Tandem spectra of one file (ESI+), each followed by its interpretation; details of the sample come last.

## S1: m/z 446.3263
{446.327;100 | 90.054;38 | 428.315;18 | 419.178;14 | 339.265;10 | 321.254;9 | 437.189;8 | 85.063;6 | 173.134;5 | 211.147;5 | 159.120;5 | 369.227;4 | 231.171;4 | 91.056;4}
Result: Mass differences fit H2O to 428.315. Fragments: 428.315 C27H42NO3+, 211.147 C16H19+, 90.054 C3H8NO2+. Ion formula C27H44NO4+; adduct and structure open. Elutes at 5.7 min.

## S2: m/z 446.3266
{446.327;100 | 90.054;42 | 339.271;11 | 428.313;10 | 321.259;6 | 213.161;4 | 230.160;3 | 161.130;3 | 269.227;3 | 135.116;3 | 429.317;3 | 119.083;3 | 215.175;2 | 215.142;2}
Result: Ion formula C27H44NO4+; adduct and structure open. Likely class: Steroids and steroid derivatives. A better scan would help confirm this. Elutes at 5.7 min.

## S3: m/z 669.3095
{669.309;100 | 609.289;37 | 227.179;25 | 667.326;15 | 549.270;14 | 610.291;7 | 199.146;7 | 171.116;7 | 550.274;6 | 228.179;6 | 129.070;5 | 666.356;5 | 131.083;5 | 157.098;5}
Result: Mass differences fit C2H4O2 to 609.289. Peaks explained: 227.179 C17H23+, 171.116 C13H15+, 129.070 C10H9+. Tentative composition C31H50NaO14+. Elutes at 5.7 min.

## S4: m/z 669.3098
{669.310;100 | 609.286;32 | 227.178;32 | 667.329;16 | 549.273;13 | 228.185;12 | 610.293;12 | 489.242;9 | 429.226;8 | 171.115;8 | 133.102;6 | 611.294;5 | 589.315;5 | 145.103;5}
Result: Mass differences fit C2H4O2 to 609.286. Elutes at 5.7 min.

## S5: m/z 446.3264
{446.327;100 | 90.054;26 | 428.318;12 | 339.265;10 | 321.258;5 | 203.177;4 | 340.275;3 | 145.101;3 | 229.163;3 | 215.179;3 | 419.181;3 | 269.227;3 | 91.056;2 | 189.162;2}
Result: Ion formula C27H44NO4+; adduct and structure open. A better scan would help confirm this. Elutes at 5.8 min.

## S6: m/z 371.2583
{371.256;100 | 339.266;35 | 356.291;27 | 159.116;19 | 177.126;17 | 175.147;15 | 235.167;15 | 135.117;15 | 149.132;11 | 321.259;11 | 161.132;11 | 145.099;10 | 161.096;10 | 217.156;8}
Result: Fragment formulas: 177.126 C12H17O+, 175.147 C13H19+, 159.116 C12H15+. Tentative composition C24H35O3+. Elutes at 5.8 min.

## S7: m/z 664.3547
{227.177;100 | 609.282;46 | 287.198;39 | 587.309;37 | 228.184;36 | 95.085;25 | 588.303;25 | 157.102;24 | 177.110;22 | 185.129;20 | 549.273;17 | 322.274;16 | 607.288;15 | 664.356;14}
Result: Tentative composition C31H54NO14+. Another ion of the same compound would help confirm this. Some main peaks are unassigned, so the spectrum may be mixed. Elutes at 5.8 min.

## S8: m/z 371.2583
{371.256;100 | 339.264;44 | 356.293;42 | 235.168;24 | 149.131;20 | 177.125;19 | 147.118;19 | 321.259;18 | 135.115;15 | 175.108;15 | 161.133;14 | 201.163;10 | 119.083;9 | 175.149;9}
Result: Main product ions: 235.168 C15H23O2+, 201.163 C15H21+, 149.131 C11H17+. Tentative composition C24H35O3+. Elutes at 5.8 min.

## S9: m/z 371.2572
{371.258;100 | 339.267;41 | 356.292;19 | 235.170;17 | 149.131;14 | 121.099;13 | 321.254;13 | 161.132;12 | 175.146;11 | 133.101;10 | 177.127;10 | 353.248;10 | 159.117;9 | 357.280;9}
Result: Assigned ions: 161.132 C12H17+, 149.131 C11H17+. Ion formula C24H35O3+; adduct and structure open. Elutes at 5.8 min.

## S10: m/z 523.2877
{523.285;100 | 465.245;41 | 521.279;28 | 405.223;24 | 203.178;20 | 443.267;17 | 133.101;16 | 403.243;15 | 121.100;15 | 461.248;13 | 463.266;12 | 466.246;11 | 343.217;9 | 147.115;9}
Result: Mass differences fit C2H4O2 to 463.266. Tentative composition C26H44NaO9+. Elutes at 5.8 min.

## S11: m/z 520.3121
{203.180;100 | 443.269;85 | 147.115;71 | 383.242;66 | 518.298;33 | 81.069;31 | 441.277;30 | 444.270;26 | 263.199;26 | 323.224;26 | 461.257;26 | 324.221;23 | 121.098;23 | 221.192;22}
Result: Ion formula C25H46NO10+; adduct and structure open. A better scan would help confirm this. Elutes at 5.8 min.

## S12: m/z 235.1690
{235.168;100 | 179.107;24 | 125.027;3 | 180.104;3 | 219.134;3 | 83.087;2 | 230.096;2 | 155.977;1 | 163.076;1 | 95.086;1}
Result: Ion formula C15H23O2+; adduct and structure open. A better scan would help confirm this. Elutes at 5.8 min.

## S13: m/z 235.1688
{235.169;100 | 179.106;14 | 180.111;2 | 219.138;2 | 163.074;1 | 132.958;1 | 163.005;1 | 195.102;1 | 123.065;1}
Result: Mass differences fit C4H8 to 179.106. Tentatively 3,5-Ditert-butyl-4-hydroxybenzaldehyde, CC(C)(C)c1cc(C=O)cc(C(C)(C)C)c1O (C15H22O2, [M+H]+). A better scan would help confirm this. Elutes at 5.8 min.
Ranked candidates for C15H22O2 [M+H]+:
  3,5-Ditert-butyl-4-hydroxybenzaldehyde, CC(C)(C)c1cc(C=O)cc(C(C)(C)C)c1O: 68%
  3,5-Di-tert-butylsalicylaldehyde, CC(C)(C)c1cc(C=O)c(O)c(C(C)(C)C)c1: 17%
  none of these: 15%

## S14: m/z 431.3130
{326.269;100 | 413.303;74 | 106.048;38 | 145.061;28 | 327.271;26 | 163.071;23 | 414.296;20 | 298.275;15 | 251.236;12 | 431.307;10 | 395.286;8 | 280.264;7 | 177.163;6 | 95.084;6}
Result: Tentative composition C27H43O4+. A better scan would help confirm this. Some main peaks are unassigned, so the spectrum may be mixed. Elutes at 5.8 min.

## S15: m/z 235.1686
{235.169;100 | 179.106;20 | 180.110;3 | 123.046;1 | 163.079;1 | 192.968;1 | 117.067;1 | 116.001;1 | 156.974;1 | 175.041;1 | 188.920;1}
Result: Mass differences fit C4H8 to 179.106. Likely 3,5-Ditert-butyl-4-hydroxybenzaldehyde, CC(C)(C)c1cc(C=O)cc(C(C)(C)C)c1O (C15H22O2, [M+H]+). A better scan would help confirm this. Elutes at 5.9 min.
Ranked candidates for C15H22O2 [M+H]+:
  3,5-Ditert-butyl-4-hydroxybenzaldehyde, CC(C)(C)c1cc(C=O)cc(C(C)(C)C)c1O: 74%
  3,5-Di-tert-butylsalicylaldehyde, CC(C)(C)c1cc(C=O)c(O)c(C(C)(C)C)c1: 11%
  none of these: 15%

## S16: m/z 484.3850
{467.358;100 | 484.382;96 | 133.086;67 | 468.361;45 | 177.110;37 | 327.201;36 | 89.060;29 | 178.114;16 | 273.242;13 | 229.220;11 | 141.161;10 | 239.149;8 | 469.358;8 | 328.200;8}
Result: Mass differences fit NH3 to 467.358. Likely formula C24H50O8 ([M+NH4]+, ion C24H54NO8+). A better scan would help confirm this. Elutes at 5.9 min.
Ranked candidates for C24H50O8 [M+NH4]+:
  CCCCCCCCCCOCCOCCOCCOCCOCCOCCOCCO: 24%
  CCCCCCCCCCC(O)COCCOCCOCCOCCOCCOCCO: 4%
  none of these: 72%

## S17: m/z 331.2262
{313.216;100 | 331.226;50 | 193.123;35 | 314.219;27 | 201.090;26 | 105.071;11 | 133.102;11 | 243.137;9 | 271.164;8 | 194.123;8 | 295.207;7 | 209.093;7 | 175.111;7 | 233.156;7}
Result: Mass differences fit H2O to 313.216. Ion formula C21H31O3+; adduct and structure open. A better scan would help confirm this. Elutes at 5.9 min.
Ranked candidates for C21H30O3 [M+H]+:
  11-Hydroxy-THC, CCCCCc1cc(O)c2c(c1)OC(C)(C)C1CCC(CO)=CC21: 6%
  8-Hydroxy-delta-9-THC, CCCCCc1cc(O)c2c(c1)OC(C)(C)C1CC(O)C(C)=CC21: 4%
  none of these: 90%

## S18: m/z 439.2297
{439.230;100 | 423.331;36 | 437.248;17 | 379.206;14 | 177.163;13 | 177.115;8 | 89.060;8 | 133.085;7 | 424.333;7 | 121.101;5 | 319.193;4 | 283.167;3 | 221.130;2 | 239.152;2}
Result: Mass differences fit C2H4O2 to 379.206. Fragments: 379.206 C19H32NaO6+, 177.163 C13H21+, 89.060 C4H9O2+. Tentative composition C21H36NaO8+. Elutes at 5.9 min.

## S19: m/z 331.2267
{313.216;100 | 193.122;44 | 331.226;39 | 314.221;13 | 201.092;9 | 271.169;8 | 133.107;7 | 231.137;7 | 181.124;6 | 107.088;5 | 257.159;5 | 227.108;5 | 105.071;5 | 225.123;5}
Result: Mass differences fit H2O to 313.216. Assigned ions: 313.216 C21H29O2+, 271.169 C18H23O2+, 193.122 C12H17O2+. Likely formula C21H30O3 ([M+H]+, ion C21H31O3+). Elutes at 5.9 min.
Ranked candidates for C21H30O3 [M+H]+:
  8-Hydroxy-delta-9-THC, CCCCCc1cc(O)c2c(c1)OC(C)(C)C1CC(O)C(C)=CC21: 14%
  CCCCCc1cc(O)c2c(c1)OCC(C)(O)C1CCC(C)=CC21: 3%
  none of these: 83%

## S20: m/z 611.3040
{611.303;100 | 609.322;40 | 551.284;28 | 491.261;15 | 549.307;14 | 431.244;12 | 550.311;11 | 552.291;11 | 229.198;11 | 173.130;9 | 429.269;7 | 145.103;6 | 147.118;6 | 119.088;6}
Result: Tentative composition C29H48NaO12+. A better scan would help confirm this. Elutes at 5.9 min.

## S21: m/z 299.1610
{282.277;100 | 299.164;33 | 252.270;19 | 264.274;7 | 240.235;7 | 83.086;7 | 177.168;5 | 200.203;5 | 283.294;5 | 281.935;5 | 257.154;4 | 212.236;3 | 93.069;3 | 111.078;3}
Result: Ion formula C17H24NaO3+; adduct and structure open. Another ion of the same compound would help confirm this. Some main peaks are unassigned, so the spectrum may be mixed. Elutes at 5.9 min.

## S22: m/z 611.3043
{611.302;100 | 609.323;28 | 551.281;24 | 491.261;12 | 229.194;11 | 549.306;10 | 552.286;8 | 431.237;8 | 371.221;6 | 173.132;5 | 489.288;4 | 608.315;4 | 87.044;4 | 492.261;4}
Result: Mass differences fit C2H4O2 to 551.281. Tentative composition C29H48NaO12+. A better scan would help confirm this. Elutes at 5.9 min.

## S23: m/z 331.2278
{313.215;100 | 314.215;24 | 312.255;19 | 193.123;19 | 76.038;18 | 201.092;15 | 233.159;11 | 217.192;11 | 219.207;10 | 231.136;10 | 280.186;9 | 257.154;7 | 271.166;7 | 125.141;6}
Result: Mass differences fit H2O to 313.215. Tentative composition C21H31O3+. Elutes at 5.9 min.

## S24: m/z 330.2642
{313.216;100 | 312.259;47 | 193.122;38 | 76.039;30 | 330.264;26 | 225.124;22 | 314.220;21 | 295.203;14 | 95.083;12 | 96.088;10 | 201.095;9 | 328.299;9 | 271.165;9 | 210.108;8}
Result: Tentative composition C18H36NO4+. Some main peaks are unassigned, so the spectrum may be mixed. Elutes at 5.9 min.

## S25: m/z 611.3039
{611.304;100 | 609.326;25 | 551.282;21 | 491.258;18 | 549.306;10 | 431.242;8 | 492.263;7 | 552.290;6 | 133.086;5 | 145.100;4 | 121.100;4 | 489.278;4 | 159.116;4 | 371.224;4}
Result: Mass differences fit C2H4O2 to 551.282. Tentative composition C29H48NaO12+. A better scan would help confirm this. Elutes at 6.0 min.

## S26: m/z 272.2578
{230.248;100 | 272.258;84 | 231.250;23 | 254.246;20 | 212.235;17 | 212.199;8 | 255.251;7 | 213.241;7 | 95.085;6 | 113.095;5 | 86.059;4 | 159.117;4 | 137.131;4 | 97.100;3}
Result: Mass differences fit H2O to 254.246, C2H2O to 230.248, C2H4O2 to 212.235. Assigned ions: 254.246 C16H32NO+, 230.248 C14H32NO+, 212.199 C13H26NO+, 95.085 C7H11+. [M+H]+ of C16H33NO2; a weak lead is N-dodecyl-N-(2-hydroxyethyl)acetamide, CCCCCCCCCCCCN(CCO)C(C)=O or something close to it. Likely class: Carboxylic acids and derivatives. Elutes at 6.0 min.
Ranked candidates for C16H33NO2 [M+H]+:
  N-dodecyl-N-(2-hydroxyethyl)acetamide, CCCCCCCCCCCCN(CCO)C(C)=O: 66%
  none of these: 34%

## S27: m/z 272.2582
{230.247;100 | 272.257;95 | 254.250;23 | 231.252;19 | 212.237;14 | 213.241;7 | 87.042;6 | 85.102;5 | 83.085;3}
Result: Mass differences fit C2H2O to 230.247, C2H4O2 to 212.237. Ion formula C16H34NO2+; adduct and structure open. A better scan would help confirm this. Elutes at 6.0 min.

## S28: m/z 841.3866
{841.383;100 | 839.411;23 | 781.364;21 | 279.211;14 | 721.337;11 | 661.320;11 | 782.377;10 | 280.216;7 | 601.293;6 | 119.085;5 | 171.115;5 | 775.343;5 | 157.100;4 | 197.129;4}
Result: Mass differences fit C2H4O2 to 781.364, C6H12O6 to 661.320. Tentative composition C39H62NaO18+. Another ion of the same compound would help confirm this. Elutes at 6.0 min.

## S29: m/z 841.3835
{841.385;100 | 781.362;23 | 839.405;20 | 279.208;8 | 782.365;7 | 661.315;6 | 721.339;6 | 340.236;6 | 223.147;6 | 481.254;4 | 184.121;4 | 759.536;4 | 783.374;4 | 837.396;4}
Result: Mass differences fit C2H4O2 to 781.362. Elutes at 6.0 min.

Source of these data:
Organism: Homo sapiens
Mass spectrometer: maXis impact HD
Extract: 90% ethanol-water
Method: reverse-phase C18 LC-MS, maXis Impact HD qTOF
Material: stool (fecal swab)
Dataset: American Gut Phase 1 - Metabolomics
Accession: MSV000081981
